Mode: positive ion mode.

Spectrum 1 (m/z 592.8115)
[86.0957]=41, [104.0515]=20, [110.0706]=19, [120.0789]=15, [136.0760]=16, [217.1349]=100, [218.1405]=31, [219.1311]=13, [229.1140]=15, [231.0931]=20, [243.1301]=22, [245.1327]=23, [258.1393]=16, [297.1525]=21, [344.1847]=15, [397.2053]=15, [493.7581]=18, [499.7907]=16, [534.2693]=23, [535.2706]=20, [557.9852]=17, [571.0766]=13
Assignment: Low-mass fragments fit 136.0760 C8H10NO+, 110.0706 C5H8N3+, 86.0957 C5H12N+. Often a marker: 136.0760 (tyrosine immonium), 110.0706 (histidine immonium), 86.0957 (leucine or isoleucine immonium); isomers are possible. Formula: undetermined. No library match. tR 303 s.

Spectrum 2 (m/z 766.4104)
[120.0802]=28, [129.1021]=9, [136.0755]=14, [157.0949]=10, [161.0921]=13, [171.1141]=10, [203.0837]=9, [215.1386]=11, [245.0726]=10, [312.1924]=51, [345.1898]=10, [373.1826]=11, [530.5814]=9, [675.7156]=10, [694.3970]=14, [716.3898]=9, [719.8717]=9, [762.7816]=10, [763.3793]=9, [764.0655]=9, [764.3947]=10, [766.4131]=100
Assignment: Low-mass fragments fit 161.0921 C6H13N2O3+, 136.0755 C8H10NO+, 120.0802 C8H10N+. Often a marker: 136.0755 (tyrosine immonium), 120.0802 (phenylalanine immonium); isomers are possible. Formula: undetermined. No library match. tR 305 s.

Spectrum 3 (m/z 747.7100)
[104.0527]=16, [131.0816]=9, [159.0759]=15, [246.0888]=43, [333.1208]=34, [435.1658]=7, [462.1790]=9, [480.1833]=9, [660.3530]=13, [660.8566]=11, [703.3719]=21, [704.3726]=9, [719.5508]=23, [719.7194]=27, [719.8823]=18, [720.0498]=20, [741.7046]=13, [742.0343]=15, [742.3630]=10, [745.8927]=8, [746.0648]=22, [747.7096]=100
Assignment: Low-mass fragments fit 159.0759 C6H11N2O3+, 131.0816 C5H11N2O2+. Formula: undetermined. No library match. tR 306 s.

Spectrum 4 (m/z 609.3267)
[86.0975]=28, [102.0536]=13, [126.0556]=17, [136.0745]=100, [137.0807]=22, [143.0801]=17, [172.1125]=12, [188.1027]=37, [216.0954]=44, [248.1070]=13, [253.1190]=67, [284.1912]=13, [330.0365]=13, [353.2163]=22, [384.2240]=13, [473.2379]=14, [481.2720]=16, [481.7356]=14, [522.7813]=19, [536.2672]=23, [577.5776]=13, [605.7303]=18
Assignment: Ion formula probably C33H45N4O7+. This spectrum alone may not be enough to confirm it. tR 327 s.

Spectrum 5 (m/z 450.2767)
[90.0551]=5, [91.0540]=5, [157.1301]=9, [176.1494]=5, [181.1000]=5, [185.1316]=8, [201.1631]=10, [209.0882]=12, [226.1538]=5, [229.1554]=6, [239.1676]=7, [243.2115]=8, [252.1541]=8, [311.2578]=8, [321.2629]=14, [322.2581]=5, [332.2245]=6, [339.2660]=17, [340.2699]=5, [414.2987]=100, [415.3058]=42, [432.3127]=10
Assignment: Ion formula probably C26H41ClNO3+. Confidence 0.55. tR 335 s.

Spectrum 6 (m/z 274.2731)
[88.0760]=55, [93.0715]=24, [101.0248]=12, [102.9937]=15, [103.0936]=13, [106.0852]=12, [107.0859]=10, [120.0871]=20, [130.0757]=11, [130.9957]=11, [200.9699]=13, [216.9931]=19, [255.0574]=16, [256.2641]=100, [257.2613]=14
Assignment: Low-mass fragments fit 88.0760 C4H10NO+. Formula candidates: C16H36NO2+ 0.85. Top candidate: [M+H]+ of C16H35NO2. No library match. tR 341 s.

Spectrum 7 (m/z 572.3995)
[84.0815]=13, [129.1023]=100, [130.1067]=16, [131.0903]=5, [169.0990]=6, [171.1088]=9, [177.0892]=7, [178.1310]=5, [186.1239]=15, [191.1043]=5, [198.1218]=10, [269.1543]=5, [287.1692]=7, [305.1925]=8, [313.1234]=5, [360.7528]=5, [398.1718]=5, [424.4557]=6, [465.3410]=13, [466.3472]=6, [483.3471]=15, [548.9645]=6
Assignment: Likely formula C28H53N5O7 ([M+H]+, ion C28H54N5O7+). Likely class: Polypeptides. A better scan would help confirm this. Confidence 0.92. tR 347 s.
Possible structures for C28H53N5O7 [M+H]+ (probability): CCCCCCCCCCCCCC(=O)NCC(=O)NC(CCCCN)C(=O)NC(CO)C(=O)NC(C)C(=O)O (in silico) (0.11) | other (0.89)

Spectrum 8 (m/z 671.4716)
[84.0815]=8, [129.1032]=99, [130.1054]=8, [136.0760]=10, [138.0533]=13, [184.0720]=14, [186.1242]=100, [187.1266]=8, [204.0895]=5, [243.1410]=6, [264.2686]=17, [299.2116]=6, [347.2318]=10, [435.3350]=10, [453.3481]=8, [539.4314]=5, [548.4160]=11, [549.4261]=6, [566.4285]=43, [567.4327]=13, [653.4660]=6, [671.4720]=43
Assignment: Likely formula C33H62N6O8 ([M+H]+, ion C33H63N6O8+). Confidence 0.78. tR 360 s.

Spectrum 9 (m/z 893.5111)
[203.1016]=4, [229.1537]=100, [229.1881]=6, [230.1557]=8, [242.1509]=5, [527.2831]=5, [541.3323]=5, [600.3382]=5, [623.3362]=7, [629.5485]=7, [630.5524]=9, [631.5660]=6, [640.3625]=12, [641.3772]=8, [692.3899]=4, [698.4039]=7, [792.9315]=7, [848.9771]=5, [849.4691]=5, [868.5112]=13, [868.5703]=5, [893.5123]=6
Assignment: Ion formula probably C46H69N8O10+. Confidence 0.55. tR 362 s.

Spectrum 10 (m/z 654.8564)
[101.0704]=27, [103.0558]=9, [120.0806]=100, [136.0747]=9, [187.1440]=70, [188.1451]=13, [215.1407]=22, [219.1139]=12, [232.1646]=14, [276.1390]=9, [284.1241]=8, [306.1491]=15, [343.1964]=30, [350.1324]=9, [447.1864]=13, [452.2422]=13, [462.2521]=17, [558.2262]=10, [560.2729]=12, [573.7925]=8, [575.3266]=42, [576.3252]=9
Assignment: Low-mass fragments fit 120.0806 C8H10N+, 101.0704 C4H9N2O+. Often a marker: 120.0806 (phenylalanine immonium); isomers are possible. Formula: undetermined. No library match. tR 365 s.

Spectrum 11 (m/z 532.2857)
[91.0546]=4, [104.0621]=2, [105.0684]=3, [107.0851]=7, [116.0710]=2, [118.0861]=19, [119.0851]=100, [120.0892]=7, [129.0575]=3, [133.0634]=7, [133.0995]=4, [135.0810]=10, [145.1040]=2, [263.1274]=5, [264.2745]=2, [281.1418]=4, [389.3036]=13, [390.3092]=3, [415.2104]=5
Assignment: Low-mass fragments fit 119.0851 C9H11+, 118.0861 C5H12NO2+, 107.0851 C8H11+. Formula: undetermined. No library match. tR 370 s.

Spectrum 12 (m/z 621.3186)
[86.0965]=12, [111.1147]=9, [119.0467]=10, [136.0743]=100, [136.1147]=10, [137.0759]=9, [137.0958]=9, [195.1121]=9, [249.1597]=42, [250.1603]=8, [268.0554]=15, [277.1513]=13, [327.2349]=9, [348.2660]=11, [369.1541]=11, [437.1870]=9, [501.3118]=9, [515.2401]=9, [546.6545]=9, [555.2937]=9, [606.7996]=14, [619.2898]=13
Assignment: Low-mass fragments fit 137.0958 C9H13O+, 86.0965 C5H12N+. Formula: undetermined. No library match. tR 373 s.

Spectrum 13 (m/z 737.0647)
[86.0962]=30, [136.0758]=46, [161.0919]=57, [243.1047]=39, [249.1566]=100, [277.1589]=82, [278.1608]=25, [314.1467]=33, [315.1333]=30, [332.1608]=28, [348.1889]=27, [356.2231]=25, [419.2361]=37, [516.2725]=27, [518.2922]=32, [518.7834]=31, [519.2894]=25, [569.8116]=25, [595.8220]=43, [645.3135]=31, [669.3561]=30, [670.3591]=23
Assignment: Low-mass fragments fit 161.0919 C6H13N2O3+, 136.0758 C8H10NO+, 86.0962 C5H12N+. Often a marker: 136.0758 (tyrosine immonium), 86.0962 (leucine or isoleucine immonium); isomers are possible. Formula: undetermined. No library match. tR 377 s.

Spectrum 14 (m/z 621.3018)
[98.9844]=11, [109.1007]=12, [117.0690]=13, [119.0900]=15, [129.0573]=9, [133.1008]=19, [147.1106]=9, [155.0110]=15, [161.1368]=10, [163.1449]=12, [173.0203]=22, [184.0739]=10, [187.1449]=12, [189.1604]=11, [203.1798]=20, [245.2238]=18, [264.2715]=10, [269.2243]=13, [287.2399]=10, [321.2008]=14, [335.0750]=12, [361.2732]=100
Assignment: Tentatively the lipid LPI 20:4 (C29H49O12P, [M+H]+). Confidence 0.59. tR 382 s.

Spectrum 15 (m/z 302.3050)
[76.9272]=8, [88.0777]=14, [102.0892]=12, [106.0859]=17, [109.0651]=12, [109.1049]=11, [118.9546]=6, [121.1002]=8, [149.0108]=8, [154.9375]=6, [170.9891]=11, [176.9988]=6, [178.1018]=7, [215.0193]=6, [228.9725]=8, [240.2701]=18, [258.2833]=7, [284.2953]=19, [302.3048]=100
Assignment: Neutral losses: H2O to 284.2953. Composition C18H40NO2+; not identified further. tR 384 s.

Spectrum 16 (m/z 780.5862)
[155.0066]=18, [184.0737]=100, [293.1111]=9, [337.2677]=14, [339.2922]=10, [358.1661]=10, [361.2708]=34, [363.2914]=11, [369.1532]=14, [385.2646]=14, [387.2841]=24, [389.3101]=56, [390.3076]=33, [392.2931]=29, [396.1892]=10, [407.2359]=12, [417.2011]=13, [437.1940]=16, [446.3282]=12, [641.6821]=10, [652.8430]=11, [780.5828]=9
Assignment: Ion formula probably C45H83NO7P+. tR 391 s.

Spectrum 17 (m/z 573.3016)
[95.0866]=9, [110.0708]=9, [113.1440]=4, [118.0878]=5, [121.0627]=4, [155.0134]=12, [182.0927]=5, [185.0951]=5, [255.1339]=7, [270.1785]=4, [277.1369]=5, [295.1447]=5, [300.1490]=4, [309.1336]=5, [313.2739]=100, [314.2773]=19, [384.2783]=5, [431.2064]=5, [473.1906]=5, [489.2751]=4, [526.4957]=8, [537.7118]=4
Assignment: Tentatively the lipid LPI 16:0 (C25H49O12P, [M+H]+). Confidence 0.69. tR 392 s.

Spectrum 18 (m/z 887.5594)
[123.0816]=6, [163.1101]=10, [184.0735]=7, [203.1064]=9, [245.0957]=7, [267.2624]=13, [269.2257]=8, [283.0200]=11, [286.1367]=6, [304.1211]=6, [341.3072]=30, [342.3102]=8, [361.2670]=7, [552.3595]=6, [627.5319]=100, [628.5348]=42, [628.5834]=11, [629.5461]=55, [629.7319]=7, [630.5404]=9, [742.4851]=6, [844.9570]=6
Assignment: Likely formula C47H83O13P ([M+H]+, ion C47H84O13P+). Likely class: Glycerophospholipids. Confidence 0.74. tR 392 s.

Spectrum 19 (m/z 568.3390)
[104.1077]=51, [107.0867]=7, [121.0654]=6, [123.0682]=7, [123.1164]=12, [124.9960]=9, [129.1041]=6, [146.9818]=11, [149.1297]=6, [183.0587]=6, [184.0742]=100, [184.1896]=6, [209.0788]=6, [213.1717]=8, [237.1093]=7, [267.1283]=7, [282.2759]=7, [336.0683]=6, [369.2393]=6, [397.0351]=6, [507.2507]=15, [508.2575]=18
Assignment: Composition C30H51NO7P+; not identified further. tR 395 s.

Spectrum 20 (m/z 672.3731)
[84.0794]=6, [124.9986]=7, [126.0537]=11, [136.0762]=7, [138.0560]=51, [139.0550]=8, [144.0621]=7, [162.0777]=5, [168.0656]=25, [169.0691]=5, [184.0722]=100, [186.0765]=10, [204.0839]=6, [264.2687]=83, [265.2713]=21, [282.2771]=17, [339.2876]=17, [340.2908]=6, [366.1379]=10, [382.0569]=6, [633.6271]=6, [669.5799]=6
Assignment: Low-mass fragments fit 168.0656 C8H10NO3+, 136.0762 C8H10NO+. Formula: undetermined. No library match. tR 397 s.

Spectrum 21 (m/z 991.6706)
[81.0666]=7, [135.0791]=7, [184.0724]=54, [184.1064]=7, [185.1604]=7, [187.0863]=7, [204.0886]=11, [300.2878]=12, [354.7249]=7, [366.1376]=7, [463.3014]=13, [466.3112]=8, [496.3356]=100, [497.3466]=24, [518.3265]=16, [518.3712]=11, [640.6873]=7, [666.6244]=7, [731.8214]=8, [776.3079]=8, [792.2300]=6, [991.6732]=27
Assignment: Composition C48H101N2O14P2+; not identified further. A better scan would help confirm this. Confidence 0.95. tR 401 s.

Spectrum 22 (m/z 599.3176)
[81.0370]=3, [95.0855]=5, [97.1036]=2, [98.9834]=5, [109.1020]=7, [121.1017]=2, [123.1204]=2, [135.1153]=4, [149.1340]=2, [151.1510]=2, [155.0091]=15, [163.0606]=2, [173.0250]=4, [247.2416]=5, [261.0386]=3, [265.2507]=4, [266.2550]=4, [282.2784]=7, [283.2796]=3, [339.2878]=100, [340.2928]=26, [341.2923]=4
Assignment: Tentatively the lipid LPI 18:1 (C27H51O12P, [M+H]+). A better scan would help confirm this. Confidence 0.69. tR 401 s.

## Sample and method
Organism: Homo sapiens
Acquired on: maXis
Run details: method: Bruker maXis Impact II, C18 reversed-phase LC-MS/MS; extract: ethyl acetate and methanol; clinical group: cystic fibrosis; material: sputum
Study: Longitudinal CF Sputum Samples
